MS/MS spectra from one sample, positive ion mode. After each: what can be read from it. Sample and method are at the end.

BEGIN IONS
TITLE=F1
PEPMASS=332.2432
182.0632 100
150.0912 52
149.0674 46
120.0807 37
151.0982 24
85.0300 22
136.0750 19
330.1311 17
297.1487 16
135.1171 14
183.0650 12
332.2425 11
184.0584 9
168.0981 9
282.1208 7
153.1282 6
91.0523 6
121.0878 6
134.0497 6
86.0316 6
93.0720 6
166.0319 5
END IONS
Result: The ion is C17H34NO5+. Likely class: Fatty Acyls. This scan alone may not settle the call. Estimated probability 0.97. It comes off at 233 s.
Assigned peaks: 332.2425: precursor; 153.1282: C10H17O+ (C7H17NO4 lost); 151.0982: C9H13NO+•; 150.0912: C9H12NO+ (C8H22O4 lost); 136.0750: C8H10NO+ (C9H24O4 lost); 135.1171: C10H15+ (C7H19NO5 lost); 120.0807: C8H10N+

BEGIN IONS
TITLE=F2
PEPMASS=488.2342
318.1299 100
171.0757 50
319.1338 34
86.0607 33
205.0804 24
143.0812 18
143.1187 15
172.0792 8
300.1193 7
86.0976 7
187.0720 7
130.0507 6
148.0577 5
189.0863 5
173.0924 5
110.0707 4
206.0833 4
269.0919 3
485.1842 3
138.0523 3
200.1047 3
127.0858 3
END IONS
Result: [M+H]+ of C20H33N5O9; a weak lead is CC(C)CC(NC(=O)CN)C(=O)N1CC(O)CC1C(=O)NCC(=O)NC(CCC(=O)O)C(=O)O or something close to it. Estimated probability 0.51. It comes off at 146 s.
Ranked candidates for C20H33N5O9 [M+H]+: CC(C)CC(NC(=O)CN)C(=O)N1CC(O)CC1C(=O)NCC(=O)NC(CCC(=O)O)C(=O)O: 0.23; CCC(C)C(NC(=O)CN)C(=O)N1CC(O)CC1C(=O)NCC(=O)NC(CCC(=O)O)C(=O)O (in silico): 0.04; something else: 0.73
Assigned peaks: 318.1299: C12H20N3O7+ (C8H14N2O2 lost); 300.1193: C12H18N3O6+ (C8H16N2O3 lost); 189.0863: C7H13N2O4+; 187.0720: C7H11N2O4+; 173.0924: C7H13N2O3+; 171.0757: C7H11N2O3+; 143.1187: C7H15N2O+; 143.0812: C6H11N2O2+; 130.0507: C5H8NO3+; 110.0707: C5H8N3+; 86.0607: C4H8NO+

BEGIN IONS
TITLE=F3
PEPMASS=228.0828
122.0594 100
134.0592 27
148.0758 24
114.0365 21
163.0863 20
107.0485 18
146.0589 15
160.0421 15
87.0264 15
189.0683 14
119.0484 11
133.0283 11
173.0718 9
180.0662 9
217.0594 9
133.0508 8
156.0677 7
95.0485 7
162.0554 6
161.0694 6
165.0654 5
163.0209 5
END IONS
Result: No confident formula. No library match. It comes off at 77 s.

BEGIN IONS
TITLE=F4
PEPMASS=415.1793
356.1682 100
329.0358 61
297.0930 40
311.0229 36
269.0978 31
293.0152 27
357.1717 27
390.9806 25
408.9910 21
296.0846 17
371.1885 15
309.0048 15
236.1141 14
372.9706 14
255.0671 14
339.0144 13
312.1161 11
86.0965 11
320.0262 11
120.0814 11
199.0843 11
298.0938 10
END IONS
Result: Neutral losses: CO2 to 371.1885. Small ions: 86.0965 C5H12N+. No confident formula. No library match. It comes off at 217 s.

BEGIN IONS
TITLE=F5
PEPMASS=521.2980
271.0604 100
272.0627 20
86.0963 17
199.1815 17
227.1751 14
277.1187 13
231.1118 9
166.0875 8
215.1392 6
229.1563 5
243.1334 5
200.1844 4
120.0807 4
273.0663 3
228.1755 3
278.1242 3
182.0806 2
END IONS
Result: Tentative composition C26H41N4O7+. This scan alone may not settle the call. Estimated probability 0.70. It comes off at 230 s.
Ranked candidates for C26H40N4O7 [M+H]+: CCC(C)C(N)C(=O)NC(C(=O)NC(CCC(=O)O)C(=O)NC(Cc1ccccc1)C(=O)O)C(C)CC (in silico): 0.07; CCC(C)C(N)C(=O)NC(CC(C)C)C(=O)NC(CCC(=O)O)C(=O)NC(Cc1ccccc1)C(=O)O (in silico): 0.03; CCC(C)C(NC(=O)C(N)CC(C)C)C(=O)NC(CCC(=O)O)C(=O)NC(Cc1ccccc1)C(=O)O (in silico): 0.03; something else: 0.87
Assigned peaks: 277.1187: C14H17N2O4+; 243.1334: C11H19N2O4+; 231.1118: C13H15N2O2+; 227.1751: C12H23N2O2+; 215.1392: C10H19N2O3+; 86.0963: C5H12N+

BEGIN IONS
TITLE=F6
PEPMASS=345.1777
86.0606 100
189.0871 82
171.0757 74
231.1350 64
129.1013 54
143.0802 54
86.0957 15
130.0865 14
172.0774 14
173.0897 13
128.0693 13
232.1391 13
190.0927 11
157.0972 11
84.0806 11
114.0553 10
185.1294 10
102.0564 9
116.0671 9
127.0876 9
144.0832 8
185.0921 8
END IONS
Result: Small ions: 157.0972 C7H13N2O2+, 130.0865 C6H12NO2+, 114.0553 C5H8NO2+, 84.0806 C5H10N+. No confident formula. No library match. It comes off at 31 s.

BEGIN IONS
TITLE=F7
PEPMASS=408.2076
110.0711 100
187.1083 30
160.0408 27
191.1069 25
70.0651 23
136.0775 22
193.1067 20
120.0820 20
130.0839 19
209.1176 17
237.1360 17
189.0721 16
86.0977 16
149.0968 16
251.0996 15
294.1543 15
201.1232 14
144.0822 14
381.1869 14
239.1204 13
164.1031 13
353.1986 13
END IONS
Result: Small ions: 110.0711 C5H8N3+, 70.0651 C4H8N+. No confident formula. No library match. It comes off at 182 s.

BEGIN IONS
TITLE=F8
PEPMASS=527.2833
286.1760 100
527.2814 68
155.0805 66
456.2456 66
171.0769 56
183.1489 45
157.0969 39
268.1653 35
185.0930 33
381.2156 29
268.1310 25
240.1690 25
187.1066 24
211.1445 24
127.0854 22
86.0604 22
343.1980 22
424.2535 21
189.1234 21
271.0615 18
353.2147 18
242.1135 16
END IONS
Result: Small ions: 171.0769 C7H11N2O3+, 157.0969 C7H13N2O2+, 86.0604 C4H8NO+. No confident formula. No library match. It comes off at 166 s.

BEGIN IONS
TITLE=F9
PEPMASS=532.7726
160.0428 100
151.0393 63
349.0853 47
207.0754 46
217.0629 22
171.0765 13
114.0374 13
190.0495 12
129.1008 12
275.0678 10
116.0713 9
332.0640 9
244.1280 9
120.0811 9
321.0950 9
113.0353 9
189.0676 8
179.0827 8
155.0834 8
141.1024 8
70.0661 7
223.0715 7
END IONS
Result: Small ions: 171.0765 C7H11N2O3+, 141.1024 C7H13N2O+, 120.0811 C8H10N+. No confident formula. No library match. It comes off at 181 s.

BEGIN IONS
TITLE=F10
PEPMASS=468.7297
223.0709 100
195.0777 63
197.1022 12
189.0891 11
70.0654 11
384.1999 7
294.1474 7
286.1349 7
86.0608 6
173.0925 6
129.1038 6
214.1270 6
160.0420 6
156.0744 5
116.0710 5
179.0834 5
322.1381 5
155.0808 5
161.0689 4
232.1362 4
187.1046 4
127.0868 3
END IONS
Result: Small ions: 173.0925 C7H13N2O3+, 70.0654 C4H8N+. No confident formula. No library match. It comes off at 139 s.

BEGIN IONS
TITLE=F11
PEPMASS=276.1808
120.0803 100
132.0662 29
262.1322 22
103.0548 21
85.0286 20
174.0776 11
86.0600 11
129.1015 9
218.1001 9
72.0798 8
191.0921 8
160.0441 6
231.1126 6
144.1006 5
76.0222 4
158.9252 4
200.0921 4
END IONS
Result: Small ions: 174.0776 C8H8N5+, 86.0600 C4H8NO+, 85.0286 C4H5O2+. Candidate ion formulas, none certain: C13H26NO5+ (score 0.20, explains 29%). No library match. It comes off at 95 s.

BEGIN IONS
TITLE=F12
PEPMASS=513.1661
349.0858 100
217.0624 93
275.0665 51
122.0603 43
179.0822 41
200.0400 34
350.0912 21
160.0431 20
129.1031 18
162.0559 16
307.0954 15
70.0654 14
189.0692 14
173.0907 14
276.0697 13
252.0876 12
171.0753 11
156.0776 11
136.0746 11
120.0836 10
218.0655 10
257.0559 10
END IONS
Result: Small ions: 122.0603 C7H8NO+, 70.0654 C4H8N+. No confident formula. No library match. It comes off at 181 s.

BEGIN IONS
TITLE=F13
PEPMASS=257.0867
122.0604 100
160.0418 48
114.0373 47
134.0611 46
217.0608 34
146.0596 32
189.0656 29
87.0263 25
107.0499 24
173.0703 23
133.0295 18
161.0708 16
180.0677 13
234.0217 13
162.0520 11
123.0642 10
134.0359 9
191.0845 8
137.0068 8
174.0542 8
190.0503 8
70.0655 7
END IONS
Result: Small ions: 70.0655 C4H8N+. No confident formula. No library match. It comes off at 180 s.

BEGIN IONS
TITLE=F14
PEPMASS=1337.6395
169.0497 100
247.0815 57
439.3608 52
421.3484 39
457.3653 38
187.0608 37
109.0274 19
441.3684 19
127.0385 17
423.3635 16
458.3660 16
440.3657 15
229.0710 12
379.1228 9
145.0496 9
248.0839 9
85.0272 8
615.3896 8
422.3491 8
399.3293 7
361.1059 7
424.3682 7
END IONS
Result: Ion C63H101O30+, likely [M+H]+ of C63H100O30; structure open. Estimated probability 0.85. It comes off at 272 s.
Assigned peaks: 379.1228: C15H23O11+; 247.0815: C10H15O7+; 229.0710: C10H13O6+; 187.0608: C8H11O5+; 169.0497: C8H9O4+; 145.0496: C6H9O4+; 127.0385: C6H7O3+

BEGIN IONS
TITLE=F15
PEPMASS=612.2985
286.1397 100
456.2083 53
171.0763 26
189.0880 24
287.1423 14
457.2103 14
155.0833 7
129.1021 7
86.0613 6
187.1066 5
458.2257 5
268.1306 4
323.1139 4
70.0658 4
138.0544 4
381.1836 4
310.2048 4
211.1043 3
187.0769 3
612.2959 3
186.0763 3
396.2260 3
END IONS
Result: Small ions: 171.0763 C7H11N2O3+, 129.1021 C6H13N2O+. No confident formula. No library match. It comes off at 147 s.

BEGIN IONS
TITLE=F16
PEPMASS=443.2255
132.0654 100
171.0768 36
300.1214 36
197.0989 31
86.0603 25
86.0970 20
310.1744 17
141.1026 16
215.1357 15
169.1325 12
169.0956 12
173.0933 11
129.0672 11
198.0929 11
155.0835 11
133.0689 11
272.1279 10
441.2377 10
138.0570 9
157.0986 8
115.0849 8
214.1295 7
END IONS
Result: Small ions: 171.0768 C7H11N2O3+, 141.1026 C7H13N2O+, 132.0654 C5H10NO3+, 86.0603 C4H8NO+. No confident formula. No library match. It comes off at 156 s.

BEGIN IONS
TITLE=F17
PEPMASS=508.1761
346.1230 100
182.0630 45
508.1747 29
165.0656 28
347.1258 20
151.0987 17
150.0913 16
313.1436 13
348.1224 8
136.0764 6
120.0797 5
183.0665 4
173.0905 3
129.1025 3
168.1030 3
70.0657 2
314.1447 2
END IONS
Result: Tentative composition C23H30N3O8S+. Estimated probability 0.63. It comes off at 183 s.
Ranked candidates for C23H29N3O8S [M+H]+: COc1cc2[nH]c(SCc3ncc(C)c(OC)c3C)nc2cc1OC1OC(CO)C(O)C(O)C1O (in silico): 0.11; something else: 0.89
Assigned peaks: 508.1747: precursor; 346.1230: C19H22O4S+•; 182.0630: C9H12NOS+; 165.0656: C8H9N2O2+; 151.0987: C9H13NO+•; 150.0913: C9H12NO+; 136.0764: C8H10NO+

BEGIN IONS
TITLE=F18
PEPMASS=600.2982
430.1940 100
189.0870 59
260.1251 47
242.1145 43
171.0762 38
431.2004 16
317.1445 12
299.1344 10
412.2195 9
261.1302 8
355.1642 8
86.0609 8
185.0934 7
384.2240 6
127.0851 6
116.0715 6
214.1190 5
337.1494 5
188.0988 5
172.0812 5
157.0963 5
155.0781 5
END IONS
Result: Ion C25H42N7O10+, likely [M+H]+ of C25H41N7O10; structure open. Estimated probability 0.79. It comes off at 158 s.
Assigned peaks: 431.2004: C17H29N5O8+•; 430.1940: C17H28N5O8+ (C8H14N2O2 lost); 412.2195: C18H30N5O6+ (C7H12N2O4 lost); 384.2240: C17H30N5O5+; 337.1494: C14H25O9+; 317.1445: C11H25O10+; 260.1251: C11H14N7O+; 242.1145: C11H12N7+; 214.1190: C9H16N3O3+; 189.0870: C7H13N2O4+; 171.0762: C7H11N2O3+; 157.0963: C7H13N2O2+; 116.0715: C5H10NO2+; 86.0609: C4H8NO+

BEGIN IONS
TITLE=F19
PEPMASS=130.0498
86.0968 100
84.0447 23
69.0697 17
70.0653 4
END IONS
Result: Tentative composition C5H8NO3+. Some main peaks are unassigned, so the spectrum may be mixed. It comes off at 23 s.

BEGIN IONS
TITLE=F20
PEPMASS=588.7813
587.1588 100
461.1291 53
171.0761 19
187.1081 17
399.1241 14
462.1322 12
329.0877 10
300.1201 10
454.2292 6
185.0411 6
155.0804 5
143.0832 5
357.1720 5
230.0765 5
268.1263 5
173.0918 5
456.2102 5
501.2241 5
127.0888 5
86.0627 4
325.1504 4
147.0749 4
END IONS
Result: Small ions: 173.0918 C7H13N2O3+, 171.0761 C7H11N2O3+. No confident formula. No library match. It comes off at 176 s.

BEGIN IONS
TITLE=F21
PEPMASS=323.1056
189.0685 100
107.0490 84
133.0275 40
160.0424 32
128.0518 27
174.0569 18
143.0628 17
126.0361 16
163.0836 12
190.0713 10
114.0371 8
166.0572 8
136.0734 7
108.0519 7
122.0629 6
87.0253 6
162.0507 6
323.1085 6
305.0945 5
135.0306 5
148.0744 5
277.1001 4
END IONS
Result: Tentative composition C15H19N2O4S+. This ion alone may not settle the call. Estimated probability 0.83. It comes off at 104 s.
Assigned peaks: 323.1085: precursor; 305.0945: C15H17N2O3S+ (H2O lost); 277.1001: C14H17N2O2S+ (CH2O2 lost); 189.0685: C7H13N2O2S+ (C8H6O2 lost); 160.0424: C6H10NO2S+ (C9H9NO2 lost); 143.0628: C6H11N2S+ (C9H8O4 lost); 133.0275: C8H5O2+ (C7H14N2O2S lost); 122.0629: C4H12NOS+; 114.0371: C5H8NS+; 107.0490: C7H7O+; 87.0253: C4H7S+

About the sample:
Source: Acinonyx jubatus
Acquired on: maXis
Method: C18 UHPLC, maXis Q-TOF, positive mode
Extract: 50% methanol
Material: feces
Treatment: beef-only diet
Dataset: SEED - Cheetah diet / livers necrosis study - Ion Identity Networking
